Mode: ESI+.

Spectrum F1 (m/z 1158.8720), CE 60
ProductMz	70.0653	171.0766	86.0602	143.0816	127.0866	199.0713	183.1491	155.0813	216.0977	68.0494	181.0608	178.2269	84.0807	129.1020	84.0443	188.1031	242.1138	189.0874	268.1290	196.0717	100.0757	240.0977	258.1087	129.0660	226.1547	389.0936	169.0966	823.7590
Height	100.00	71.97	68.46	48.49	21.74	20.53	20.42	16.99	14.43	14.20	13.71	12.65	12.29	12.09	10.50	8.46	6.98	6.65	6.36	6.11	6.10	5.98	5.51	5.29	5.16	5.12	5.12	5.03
By mass alone: 171.0766 C7H11N2O3+, 155.0813 C7H11N2O2+, 143.0816 C6H11N2O2+, 129.1020 C6H13N2O+, 129.0660 C5H9N2O2+, 127.0866 C6H11N2O+, 100.0757 C5H10NO+, 86.0602 C4H8NO+, 84.0807 C5H10N+, 84.0443 C4H6NO+, 70.0653 C4H8N+, 68.0494 C4H6N+.

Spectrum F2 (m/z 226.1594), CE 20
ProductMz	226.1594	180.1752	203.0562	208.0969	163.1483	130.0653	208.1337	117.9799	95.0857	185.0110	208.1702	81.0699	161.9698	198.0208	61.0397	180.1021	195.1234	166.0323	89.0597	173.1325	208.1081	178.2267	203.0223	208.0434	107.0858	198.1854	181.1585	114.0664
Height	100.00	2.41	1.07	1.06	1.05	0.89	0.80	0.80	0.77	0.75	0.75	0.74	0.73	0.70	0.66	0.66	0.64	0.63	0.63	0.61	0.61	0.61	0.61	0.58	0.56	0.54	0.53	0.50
The ion is C16H20N+. A better scan would help confirm this.

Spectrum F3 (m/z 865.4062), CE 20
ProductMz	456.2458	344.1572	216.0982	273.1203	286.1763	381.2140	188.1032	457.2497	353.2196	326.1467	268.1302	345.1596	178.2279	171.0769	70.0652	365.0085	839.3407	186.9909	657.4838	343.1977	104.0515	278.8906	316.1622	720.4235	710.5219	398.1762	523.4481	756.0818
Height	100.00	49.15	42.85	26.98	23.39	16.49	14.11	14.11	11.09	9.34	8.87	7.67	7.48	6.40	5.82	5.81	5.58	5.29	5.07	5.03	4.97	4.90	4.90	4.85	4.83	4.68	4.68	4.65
By mass alone: 171.0769 C7H11N2O3+, 70.0652 C4H8N+.

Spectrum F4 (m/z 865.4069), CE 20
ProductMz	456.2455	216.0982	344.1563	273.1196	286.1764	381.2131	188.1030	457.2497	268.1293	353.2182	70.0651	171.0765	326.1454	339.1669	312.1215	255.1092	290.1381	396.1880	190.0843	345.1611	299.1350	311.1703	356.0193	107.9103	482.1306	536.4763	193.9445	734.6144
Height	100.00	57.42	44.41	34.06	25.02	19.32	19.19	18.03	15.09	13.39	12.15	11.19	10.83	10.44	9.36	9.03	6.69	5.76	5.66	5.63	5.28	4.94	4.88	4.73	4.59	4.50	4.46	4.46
By mass alone: 171.0765 C7H11N2O3+, 70.0651 C4H8N+.

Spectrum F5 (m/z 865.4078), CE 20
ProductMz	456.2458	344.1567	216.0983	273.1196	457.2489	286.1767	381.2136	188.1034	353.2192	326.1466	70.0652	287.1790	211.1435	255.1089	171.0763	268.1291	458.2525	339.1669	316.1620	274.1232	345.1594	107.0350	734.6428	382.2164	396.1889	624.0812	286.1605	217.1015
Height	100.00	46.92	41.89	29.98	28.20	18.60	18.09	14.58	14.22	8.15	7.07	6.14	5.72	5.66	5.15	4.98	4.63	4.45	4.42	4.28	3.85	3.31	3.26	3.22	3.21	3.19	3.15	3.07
By mass alone: 171.0763 C7H11N2O3+, 70.0652 C4H8N+.

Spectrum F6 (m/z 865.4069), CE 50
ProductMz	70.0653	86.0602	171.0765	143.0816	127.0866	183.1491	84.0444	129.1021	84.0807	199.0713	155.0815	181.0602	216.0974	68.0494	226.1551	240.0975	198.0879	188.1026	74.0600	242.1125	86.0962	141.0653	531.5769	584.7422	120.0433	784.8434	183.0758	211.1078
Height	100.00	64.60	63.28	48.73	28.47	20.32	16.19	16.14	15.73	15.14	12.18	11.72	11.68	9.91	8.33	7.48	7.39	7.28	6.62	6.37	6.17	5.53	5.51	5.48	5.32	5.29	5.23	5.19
By mass alone: 171.0765 C7H11N2O3+, 155.0815 C7H11N2O2+, 143.0816 C6H11N2O2+, 129.1021 C6H13N2O+, 127.0866 C6H11N2O+, 86.0962 C5H12N+, 86.0602 C4H8NO+, 84.0807 C5H10N+, 84.0444 C4H6NO+, 74.0600 C3H8NO+, 70.0653 C4H8N+, 68.0494 C4H6N+.

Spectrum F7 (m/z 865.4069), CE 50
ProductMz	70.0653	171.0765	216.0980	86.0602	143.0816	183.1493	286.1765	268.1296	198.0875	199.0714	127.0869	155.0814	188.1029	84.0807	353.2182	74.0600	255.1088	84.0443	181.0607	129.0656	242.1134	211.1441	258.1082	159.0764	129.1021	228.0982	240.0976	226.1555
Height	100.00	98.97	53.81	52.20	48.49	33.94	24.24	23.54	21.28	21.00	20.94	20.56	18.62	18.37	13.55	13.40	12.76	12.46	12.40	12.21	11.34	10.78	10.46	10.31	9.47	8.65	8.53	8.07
By mass alone: 171.0765 C7H11N2O3+, 159.0764 C6H11N2O3+, 155.0814 C7H11N2O2+, 143.0816 C6H11N2O2+, 129.1021 C6H13N2O+, 129.0656 C5H9N2O2+, 127.0869 C6H11N2O+, 86.0602 C4H8NO+, 84.0807 C5H10N+, 84.0443 C4H6NO+, 74.0600 C3H8NO+, 70.0653 C4H8N+.

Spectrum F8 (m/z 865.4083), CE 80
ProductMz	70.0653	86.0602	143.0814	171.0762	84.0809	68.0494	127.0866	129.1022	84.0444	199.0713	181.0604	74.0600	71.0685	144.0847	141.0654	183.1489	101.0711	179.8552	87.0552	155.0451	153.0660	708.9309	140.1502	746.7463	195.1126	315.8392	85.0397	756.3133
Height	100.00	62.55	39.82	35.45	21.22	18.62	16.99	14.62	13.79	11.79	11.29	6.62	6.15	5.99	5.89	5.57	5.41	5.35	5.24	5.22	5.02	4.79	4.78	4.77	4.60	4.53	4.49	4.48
By mass alone: 171.0762 C7H11N2O3+, 155.0451 C6H7N2O3+, 153.0660 C7H9N2O2+, 143.0814 C6H11N2O2+, 129.1022 C6H13N2O+, 127.0866 C6H11N2O+, 101.0711 C4H9N2O+, 87.0552 C3H7N2O+, 86.0602 C4H8NO+, 84.0809 C5H10N+, 84.0444 C4H6NO+, 74.0600 C3H8NO+, 70.0653 C4H8N+, 68.0494 C4H6N+.

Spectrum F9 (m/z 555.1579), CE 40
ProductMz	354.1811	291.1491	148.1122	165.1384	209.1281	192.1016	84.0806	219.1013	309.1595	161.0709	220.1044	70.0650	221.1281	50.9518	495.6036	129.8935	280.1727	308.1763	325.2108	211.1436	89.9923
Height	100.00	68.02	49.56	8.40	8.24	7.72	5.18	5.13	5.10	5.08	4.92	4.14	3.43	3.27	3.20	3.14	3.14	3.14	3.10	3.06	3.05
By mass alone: 165.1384 C10H17N2+, 161.0709 C9H9N2O+, 148.1122 C10H14N+, 84.0806 C5H10N+.

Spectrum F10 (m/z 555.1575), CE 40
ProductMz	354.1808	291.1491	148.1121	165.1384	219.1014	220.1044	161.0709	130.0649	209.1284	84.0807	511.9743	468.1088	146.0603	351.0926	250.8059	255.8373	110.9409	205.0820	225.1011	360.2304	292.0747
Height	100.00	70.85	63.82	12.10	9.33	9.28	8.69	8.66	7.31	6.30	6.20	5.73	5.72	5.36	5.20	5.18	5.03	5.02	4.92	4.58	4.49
By mass alone: 165.1384 C10H17N2+, 161.0709 C9H9N2O+, 148.1121 C10H14N+, 130.0649 C9H8N+, 84.0807 C5H10N+.

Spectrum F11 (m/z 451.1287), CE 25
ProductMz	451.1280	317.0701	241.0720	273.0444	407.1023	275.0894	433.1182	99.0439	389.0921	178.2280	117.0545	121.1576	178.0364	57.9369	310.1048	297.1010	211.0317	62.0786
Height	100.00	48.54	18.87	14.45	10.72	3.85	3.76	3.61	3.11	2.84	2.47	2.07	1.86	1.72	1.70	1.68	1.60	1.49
By mass alone: 117.0545 C5H9O3+, 99.0439 C5H7O2+. Ranked ion formulas (unconfirmed): C19H23N4O7S+ (score 0.22, explains 73%).

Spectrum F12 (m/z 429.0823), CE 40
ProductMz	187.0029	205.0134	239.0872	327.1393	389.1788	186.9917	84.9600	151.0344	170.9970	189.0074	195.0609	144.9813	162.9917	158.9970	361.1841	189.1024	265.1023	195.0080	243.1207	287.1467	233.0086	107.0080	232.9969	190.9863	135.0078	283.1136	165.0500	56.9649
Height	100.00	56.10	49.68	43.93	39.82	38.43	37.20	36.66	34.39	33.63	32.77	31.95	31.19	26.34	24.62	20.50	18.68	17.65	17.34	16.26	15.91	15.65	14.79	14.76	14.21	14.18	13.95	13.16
Unassigned.

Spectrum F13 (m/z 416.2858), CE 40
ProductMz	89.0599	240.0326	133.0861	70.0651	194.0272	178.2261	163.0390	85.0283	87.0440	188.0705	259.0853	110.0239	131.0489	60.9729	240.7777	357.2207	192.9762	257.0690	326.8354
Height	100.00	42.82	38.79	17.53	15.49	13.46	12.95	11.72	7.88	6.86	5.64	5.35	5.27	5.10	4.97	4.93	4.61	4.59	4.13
By mass alone: 133.0861 C6H13O3+, 131.0489 C9H7O+, 110.0239 C5H4NO2+, 89.0599 C4H9O2+, 87.0440 C4H7O2+, 85.0283 C4H5O2+, 70.0651 C4H8N+.

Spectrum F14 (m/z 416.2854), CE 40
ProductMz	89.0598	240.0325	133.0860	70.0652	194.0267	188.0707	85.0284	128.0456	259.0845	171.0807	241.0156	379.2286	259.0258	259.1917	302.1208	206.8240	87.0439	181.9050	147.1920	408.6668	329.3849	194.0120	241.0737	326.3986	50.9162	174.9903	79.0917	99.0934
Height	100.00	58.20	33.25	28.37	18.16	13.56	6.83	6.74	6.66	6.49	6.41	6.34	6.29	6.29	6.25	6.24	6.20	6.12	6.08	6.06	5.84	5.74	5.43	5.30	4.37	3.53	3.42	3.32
By mass alone: 133.0860 C6H13O3+, 89.0598 C4H9O2+, 87.0439 C4H7O2+, 85.0284 C4H5O2+, 70.0652 C4H8N+.

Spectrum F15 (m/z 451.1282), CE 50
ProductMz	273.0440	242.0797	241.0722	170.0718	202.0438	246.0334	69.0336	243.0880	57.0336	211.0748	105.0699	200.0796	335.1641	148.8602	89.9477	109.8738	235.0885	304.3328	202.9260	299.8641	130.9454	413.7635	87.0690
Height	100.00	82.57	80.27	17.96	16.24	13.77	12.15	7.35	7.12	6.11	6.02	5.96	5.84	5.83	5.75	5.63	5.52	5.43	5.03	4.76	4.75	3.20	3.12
By mass alone: 170.0718 C10H8N3+, 105.0699 C8H9+, 69.0336 C4H5O+, 57.0336 C3H5O+. Ranked ion formulas (unconfirmed): C15H29N2NaO8PS+ (score 0.29, explains 79%).

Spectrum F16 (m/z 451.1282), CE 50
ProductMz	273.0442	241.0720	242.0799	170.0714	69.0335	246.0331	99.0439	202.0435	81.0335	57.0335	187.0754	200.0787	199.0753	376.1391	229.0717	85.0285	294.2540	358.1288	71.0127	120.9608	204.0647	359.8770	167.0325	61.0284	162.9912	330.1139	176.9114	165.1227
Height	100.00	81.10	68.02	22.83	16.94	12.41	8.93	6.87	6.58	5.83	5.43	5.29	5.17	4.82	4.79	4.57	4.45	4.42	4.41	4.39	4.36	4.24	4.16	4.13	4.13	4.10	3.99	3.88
By mass alone: 170.0714 C10H8N3+, 99.0439 C5H7O2+, 81.0335 C5H5O+, 69.0335 C4H5O+, 57.0335 C3H5O+. Ranked ion formulas (unconfirmed): C19H23N4O7S+ (score 0.14, explains 91%).

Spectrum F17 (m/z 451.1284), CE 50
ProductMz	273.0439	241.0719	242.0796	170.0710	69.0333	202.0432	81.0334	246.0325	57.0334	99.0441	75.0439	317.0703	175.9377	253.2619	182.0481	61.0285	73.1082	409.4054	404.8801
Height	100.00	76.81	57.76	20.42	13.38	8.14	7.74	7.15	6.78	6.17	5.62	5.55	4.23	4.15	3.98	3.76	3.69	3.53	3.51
By mass alone: 99.0441 C5H7O2+, 81.0334 C5H5O+, 75.0439 C3H7O2+, 69.0333 C4H5O+, 57.0334 C3H5O+. Ranked ion formulas (unconfirmed): C15H29N2NaO8PS+ (score 0.17, explains 83%).

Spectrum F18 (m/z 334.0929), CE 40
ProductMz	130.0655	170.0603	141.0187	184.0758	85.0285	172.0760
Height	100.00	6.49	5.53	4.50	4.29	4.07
Tentative composition C16H16NO7+.
Peak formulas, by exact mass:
184.0758 C12H10NO+
172.0760 C11H10NO+
170.0603 C11H8NO+
141.0187 C6H5O4+
130.0655 C9H8N+
85.0285 C4H5O2+

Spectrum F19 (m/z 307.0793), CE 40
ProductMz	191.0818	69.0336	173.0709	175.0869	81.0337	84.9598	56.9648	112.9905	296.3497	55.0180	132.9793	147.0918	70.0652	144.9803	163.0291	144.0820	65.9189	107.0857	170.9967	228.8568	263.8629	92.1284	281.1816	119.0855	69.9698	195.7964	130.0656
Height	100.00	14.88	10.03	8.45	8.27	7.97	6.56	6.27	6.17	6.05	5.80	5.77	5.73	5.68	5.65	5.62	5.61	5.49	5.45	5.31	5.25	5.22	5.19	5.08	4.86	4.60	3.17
The ion is C13H16NaO7+. A better scan would help confirm this. Some main peaks are unassigned, so the spectrum may be mixed.

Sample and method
Source given for the study: Homo sapiens
Data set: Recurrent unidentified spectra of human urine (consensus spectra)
